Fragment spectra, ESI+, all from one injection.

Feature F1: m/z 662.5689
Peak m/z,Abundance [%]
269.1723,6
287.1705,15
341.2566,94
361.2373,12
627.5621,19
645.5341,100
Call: Ion formula C41H76NO5+; adduct and structure open. This scan alone may not settle the call. Retention time: 61.6 min.

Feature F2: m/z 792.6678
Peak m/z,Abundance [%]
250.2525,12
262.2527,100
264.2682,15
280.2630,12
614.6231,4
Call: A weak lead: HexCer 42:2;O2, C48H91NO8, [M+H-H2O]+. Retention time: 61.6 min.
Peak assignments: 250.2525 = C17H32N+ | 262.2527 = C18H32N+ | 264.2682 = C18H34N+ | 280.2630 = C18H34NO+ | 614.6231 = C42H80NO+ (loss of C6H10O6)

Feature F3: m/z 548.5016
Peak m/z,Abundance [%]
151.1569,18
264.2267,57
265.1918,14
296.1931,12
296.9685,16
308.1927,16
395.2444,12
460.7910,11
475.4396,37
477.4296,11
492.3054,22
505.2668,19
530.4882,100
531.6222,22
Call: Tentative composition C35H66NO3+. This scan alone may not settle the call. Retention time: 61.7 min.

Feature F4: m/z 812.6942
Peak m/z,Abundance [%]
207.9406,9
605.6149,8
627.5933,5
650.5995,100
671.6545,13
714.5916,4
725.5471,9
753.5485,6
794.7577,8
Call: Ion formula C48H94NO8+; adduct and structure open. This scan alone may not settle the call. Retention time: 61.8 min.
Peak assignments: 627.5933 = C39H79O5+ (loss of C9H15NO3) | 650.5995 = C45H78O2+• | 671.6545 = C42H87O5+ (loss of C6H7NO3)

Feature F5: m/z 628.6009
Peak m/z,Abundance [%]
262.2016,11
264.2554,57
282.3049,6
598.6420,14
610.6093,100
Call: Ion formula C42H78NO2+; adduct and structure open. This scan alone may not settle the call. Some main peaks are unassigned, so the spectrum may be mixed. Retention time: 61.8 min.

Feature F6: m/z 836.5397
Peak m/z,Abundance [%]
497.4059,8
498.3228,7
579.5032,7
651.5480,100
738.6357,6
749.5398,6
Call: Tentative composition C46H79NO10P+. Retention time: 61.9 min.
Peak assignments: 498.3228 = C30H44NO5+ | 651.5480 = C40H76O4P+ (loss of C6H3NO6)

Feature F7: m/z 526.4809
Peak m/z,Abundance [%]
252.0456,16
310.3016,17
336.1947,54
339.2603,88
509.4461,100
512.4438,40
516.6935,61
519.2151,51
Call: Tentative composition C32H64NO4+. Retention time: 62.0 min.

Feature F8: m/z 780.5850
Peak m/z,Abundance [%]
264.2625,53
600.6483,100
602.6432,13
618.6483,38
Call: Tentative composition C45H83NO7P+. This scan alone may not settle the call. Some main peaks are unassigned, so the spectrum may be mixed. Retention time: 62.1 min.

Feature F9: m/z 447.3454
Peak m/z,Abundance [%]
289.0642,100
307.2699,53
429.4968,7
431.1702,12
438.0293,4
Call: Ion formula C28H47O4+; adduct and structure open. This scan alone may not settle the call. Some main peaks are unassigned, so the spectrum may be mixed. Retention time: 62.1 min.

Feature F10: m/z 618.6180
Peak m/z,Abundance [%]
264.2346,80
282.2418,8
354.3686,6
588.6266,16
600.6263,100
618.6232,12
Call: Tentative composition C41H80NO2+. This scan alone may not settle the call. Some main peaks are unassigned, so the spectrum may be mixed. Retention time: 62.2 min.

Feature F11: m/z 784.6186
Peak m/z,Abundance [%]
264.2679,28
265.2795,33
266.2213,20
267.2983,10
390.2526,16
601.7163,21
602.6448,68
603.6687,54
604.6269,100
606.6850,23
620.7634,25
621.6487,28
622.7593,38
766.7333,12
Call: Tentative composition C45H87NO7P+. Retention time: 62.2 min.

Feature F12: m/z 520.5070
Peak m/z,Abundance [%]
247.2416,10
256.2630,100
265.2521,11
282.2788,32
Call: [M+H]+ of C34H65NO2; a weak lead is N-hexadecanoyloctadec-9-enamide, CCCCCCCCC=CCCCCCCCC(=O)NC(=O)CCCCCCCCCCCCCCC or something close to it. Likely class: Fatty Acyls. Retention time: 62.3 min.
Peak assignments: 247.2416 = C18H31+ | 256.2630 = C16H34NO+ | 265.2521 = C18H33O+ | 282.2788 = C18H36NO+
Ranked candidates for C34H65NO2 [M+H]+: N-hexadecanoyloctadec-9-enamide, CCCCCCCCC=CCCCCCCCC(=O)NC(=O)CCCCCCCCCCCCCCC (61%) | other (39%)

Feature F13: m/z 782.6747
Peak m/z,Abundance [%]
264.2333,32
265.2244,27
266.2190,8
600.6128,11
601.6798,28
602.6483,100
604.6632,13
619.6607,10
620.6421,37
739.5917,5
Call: Tentative composition C47H90NO7+. The selected precursor is its M+2 isotope peak. Retention time: 62.4 min.

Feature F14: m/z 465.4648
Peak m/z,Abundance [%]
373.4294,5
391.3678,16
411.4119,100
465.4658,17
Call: Tentative composition C31H61O2+. This ion alone may not settle the call. Some main peaks are unassigned, so the spectrum may be mixed. Retention time: 62.4 min.

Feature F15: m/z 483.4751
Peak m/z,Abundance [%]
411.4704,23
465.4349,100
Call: Tentative composition C31H63O3+. This scan alone may not settle the call. Some main peaks are unassigned, so the spectrum may be mixed. Retention time: 62.4 min.

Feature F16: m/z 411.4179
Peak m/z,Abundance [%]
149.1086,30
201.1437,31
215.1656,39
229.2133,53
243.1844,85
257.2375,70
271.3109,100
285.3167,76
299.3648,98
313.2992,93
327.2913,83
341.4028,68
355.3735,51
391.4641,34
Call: Tentative composition C27H55O2+. This scan alone may not settle the call. Some main peaks are unassigned, so the spectrum may be mixed. Retention time: 62.4 min.

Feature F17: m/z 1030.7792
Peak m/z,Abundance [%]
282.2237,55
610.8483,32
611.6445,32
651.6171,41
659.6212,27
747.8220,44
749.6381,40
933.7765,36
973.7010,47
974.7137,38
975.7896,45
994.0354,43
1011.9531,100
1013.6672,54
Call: Tentative composition C61H109NO9P+. This scan alone may not settle the call. Retention time: 62.5 min.

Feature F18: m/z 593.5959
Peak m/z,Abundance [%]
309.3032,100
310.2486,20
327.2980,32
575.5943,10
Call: Tentative composition C38H77N2O2+. This scan alone may not settle the call. Retention time: 62.5 min.
Ranked candidates for C38H76N2O2 [M+H]+: CCCCCCCCCCCCCCCCCC(=O)NCCNC(=O)CCCCCCCCCCCCCCCCC (38%) | CC(C)CCCCCCCCCCCCCCC(=O)NCCNC(=O)CCCCCCCCCCCCCCC(C)C (4%) | other (58%)

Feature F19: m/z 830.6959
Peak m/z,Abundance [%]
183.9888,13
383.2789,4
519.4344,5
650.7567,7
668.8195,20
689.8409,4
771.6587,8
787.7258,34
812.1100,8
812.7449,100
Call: Tentative composition C48H97NO7P+. This scan alone may not settle the call. Some main peaks are unassigned, so the spectrum may be mixed. Retention time: 62.5 min.

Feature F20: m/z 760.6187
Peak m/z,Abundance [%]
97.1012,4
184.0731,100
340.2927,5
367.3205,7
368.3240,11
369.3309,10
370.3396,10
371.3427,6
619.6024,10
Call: Tentative composition C43H87NO7P+. Likely class: Glycerophospholipids. Retention time: 62.6 min.
Peak assignments: 97.1012 = C7H13+ | 184.0731 = C5H15NO4P+ | 367.3205 = C23H43O3+ | 619.6024 = C41H79O3+ (loss of C2H8NO4P)

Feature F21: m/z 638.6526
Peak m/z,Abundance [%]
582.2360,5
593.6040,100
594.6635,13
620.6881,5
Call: Reads as inorganic or metal-containing ion. Retention time: 62.6 min.

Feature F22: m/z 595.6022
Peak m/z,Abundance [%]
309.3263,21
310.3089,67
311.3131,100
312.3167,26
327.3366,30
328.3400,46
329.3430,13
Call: Tentative composition C38H77N2O2+. The selected precursor is its M+2 isotope peak. Retention time: 62.6 min.

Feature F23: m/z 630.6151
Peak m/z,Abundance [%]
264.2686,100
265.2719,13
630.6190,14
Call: Ion C42H80NO2+, likely [M+H-H2O]+ of C42H81NO3; structure open. Likely class: Sphingolipids. Retention time: 62.7 min.
Peak assignments: 264.2686 = C18H34N+ | 630.6190 = C42H80NO2+ precursor

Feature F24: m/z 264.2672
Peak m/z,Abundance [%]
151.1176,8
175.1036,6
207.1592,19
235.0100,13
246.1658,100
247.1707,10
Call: Tentative composition C18H34N+. This scan alone may not settle the call. Retention time: 62.7 min.

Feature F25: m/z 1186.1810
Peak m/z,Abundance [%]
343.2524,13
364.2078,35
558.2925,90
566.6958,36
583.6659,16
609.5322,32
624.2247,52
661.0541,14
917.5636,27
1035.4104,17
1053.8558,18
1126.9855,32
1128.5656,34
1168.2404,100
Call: Ion formula C76H153N4O4+; adduct and structure open. This ion alone may not settle the call. Some main peaks are unassigned, so the spectrum may be mixed. Retention time: 62.7 min.

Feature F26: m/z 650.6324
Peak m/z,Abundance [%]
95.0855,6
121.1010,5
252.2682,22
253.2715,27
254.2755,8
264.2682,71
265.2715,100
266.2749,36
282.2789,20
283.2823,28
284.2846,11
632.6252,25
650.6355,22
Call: Tentative composition C42H82NO3+. The selected precursor is its M+2 isotope peak. Retention time: 62.8 min.

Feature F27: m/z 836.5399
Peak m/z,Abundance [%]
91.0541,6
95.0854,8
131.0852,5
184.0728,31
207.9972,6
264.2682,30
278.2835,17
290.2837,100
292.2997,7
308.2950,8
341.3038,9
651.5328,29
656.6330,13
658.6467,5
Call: Ion C46H79NO10P+, likely [M+H]+ of C46H78NO10P; structure open. Likely class: Glycerophospholipids. Retention time: 62.9 min.
Peak assignments: 91.0541 = C7H7+ | 95.0854 = C7H11+ | 131.0852 = C10H11+ | 184.0728 = C5H15NO4P+ | 264.2682 = C18H34N+ | 278.2835 = C19H36N+ | 290.2837 = C20H36N+ | 292.2997 = C20H38N+ | 308.2950 = C20H38NO+ | 341.3038 = C21H41O3+

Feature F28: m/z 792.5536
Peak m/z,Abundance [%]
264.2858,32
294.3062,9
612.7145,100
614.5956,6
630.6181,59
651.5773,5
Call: Ion formula C45H79NO8P+; adduct and structure open. This scan alone may not settle the call. Some main peaks are unassigned, so the spectrum may be mixed. Retention time: 63.0 min.

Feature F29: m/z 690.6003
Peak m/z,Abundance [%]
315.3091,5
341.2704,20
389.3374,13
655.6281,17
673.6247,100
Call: Reads as inorganic or metal-containing ion. Retention time: 63.0 min.

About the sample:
Organism or sample type: Mus musculus
Acquired on: LTQ Orbitrap Velos
Run details: treatment: wild-type West Nile virus; strain: C57BL/6J; method: LC-MS/MS lipidomics, positive mode, C18 150 mm; material: brain cortex; extract: MPLEx chloroform/methanol, lipid phase; time: 6 days
Project: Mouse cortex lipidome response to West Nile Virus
Tags: omics, lipidomics, WNV
